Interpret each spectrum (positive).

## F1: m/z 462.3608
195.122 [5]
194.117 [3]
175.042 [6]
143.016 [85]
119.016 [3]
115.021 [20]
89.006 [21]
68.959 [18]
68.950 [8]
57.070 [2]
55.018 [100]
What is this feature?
Tentative composition C25H52NO4S+. (p = 0.60).
Ranked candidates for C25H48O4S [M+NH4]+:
  methyl 3-(3-octadecoxy-3-oxopropyl)sulfanylpropanoate, CCCCCCCCCCCCCCCCCCOC(=O)CCSCCC(=O)OC, p=0.50
  none of these, p=0.50
Assigned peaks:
  55.018 C3H3O+
  89.006 C3H5OS+
  115.021 C5H7OS+
  143.016 C6H7O2S+
  175.042 C7H11O3S+

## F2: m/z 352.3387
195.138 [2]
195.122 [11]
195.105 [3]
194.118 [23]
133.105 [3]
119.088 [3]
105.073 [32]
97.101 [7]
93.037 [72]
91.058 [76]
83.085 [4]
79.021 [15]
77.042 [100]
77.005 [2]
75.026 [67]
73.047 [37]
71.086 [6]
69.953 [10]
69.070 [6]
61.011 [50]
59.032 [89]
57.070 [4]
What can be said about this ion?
Low-mass fragments fit 97.101 C7H13+, 71.086 C5H11+, 69.070 C5H9+. Formula: undetermined. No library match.

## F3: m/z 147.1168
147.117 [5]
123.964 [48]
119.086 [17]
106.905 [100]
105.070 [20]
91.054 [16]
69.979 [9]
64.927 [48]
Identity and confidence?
Tentative composition C11H15+. The call may need more than this one scan. Some main peaks are unassigned, so the spectrum may be mixed.

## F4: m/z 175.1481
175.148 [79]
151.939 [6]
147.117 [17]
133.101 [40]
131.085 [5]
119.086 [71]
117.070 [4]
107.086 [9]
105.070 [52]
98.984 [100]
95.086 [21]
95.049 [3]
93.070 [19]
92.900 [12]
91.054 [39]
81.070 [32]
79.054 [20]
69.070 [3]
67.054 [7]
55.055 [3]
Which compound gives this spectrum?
Composition C13H19+; not identified further. (p = 0.98).
Ranked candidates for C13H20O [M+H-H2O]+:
  Ionone, CC(=O)C=CC1C(C)=CCCC1(C)C, p=0.10
  2,4,7-Tridecatrienal, CCCCCC=CCC=CC=CC=O, p=0.06
  CCC=CC=CC=CC=CC(O)CC (in silico), p=0.04
  6-prop-1-en-2-yl-2,3,4,4a,5,6,7,8-octahydronaphthalen-2-ol, C=C(C)C1CCC2=CC(O)CCC2C1, p=0.04
  C=CC=CCC(O)C=CC=CCCC (in silico), p=0.03
  none of these, p=0.73
Assigned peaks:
  67.054 C5H7+
  79.054 C6H7+
  81.070 C6H9+
  91.054 C7H7+
  93.070 C7H9+
  95.086 C7H11+
  105.070 C8H9+
  107.086 C8H11+
  119.086 C9H11+
  131.085 C10H11+
  133.101 C10H13+
  147.117 C11H15+
  175.148 C13H19+ (precursor)

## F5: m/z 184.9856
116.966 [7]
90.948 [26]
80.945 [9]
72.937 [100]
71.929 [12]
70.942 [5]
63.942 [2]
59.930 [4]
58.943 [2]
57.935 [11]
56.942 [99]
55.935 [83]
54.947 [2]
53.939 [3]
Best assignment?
Reads as inorganic or metal-containing ion. (p = 0.65).

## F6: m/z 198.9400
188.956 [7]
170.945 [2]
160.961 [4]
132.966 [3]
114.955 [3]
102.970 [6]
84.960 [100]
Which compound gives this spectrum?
Reads as inorganic or metal-containing ion. (p = 0.80).

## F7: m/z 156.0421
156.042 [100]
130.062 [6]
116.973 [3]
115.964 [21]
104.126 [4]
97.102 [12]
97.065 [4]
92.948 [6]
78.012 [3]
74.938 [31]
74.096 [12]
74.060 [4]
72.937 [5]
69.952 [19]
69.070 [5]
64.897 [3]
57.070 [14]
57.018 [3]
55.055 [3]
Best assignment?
Low-mass fragments fit 74.060 C3H8NO+. Formula: undetermined. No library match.

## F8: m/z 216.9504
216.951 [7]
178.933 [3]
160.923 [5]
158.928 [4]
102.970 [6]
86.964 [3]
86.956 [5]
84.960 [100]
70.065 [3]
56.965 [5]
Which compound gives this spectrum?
Reads as inorganic or metal-containing ion. (p = 0.80).

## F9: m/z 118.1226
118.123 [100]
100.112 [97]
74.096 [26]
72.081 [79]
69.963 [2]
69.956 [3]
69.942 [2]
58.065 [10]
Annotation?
Likely N,N-Diethylethanolamine, CCN(CC)CCO (C6H15NO, [M+H]+). Likely class: Organonitrogen compounds. (p = 0.89).
Ranked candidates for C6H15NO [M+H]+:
  N,N-Diethylethanolamine, CCN(CC)CCO, p=0.89
  none of these, p=0.11
Assigned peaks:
  58.065 C3H8N+
  72.081 C4H10N+
  74.096 C4H12N+
  100.112 C6H14N+
  118.123 C6H16NO+ (precursor)

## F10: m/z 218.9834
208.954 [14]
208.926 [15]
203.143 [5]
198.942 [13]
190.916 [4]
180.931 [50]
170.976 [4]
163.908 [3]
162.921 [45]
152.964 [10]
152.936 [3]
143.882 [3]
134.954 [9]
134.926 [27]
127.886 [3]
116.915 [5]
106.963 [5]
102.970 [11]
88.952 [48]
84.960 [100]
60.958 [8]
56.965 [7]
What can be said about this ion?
Reads as inorganic or metal-containing ion. (p = 0.80).

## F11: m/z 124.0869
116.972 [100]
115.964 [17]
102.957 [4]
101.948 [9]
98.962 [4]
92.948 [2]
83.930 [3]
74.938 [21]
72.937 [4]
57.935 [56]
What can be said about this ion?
Reads as inorganic or metal-containing ion. (p = 0.80).

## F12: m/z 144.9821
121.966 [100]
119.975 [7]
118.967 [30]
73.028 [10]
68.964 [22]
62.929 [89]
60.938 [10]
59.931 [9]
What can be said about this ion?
Reads as inorganic or metal-containing ion. (p = 0.80).

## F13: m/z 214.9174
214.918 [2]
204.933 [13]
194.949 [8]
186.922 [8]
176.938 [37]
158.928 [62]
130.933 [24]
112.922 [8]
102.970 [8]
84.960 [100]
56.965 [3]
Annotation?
Reads as inorganic or metal-containing ion. (p = 0.80).

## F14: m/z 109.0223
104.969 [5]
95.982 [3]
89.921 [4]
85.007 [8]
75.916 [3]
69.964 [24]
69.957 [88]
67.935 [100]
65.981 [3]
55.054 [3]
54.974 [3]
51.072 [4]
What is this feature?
Reads as inorganic or metal-containing ion. (p = 0.65).

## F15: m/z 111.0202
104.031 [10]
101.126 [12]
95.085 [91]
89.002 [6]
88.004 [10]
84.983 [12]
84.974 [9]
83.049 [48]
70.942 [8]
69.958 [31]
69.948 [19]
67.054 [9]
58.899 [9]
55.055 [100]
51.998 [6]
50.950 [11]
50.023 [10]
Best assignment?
Formula: undetermined. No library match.
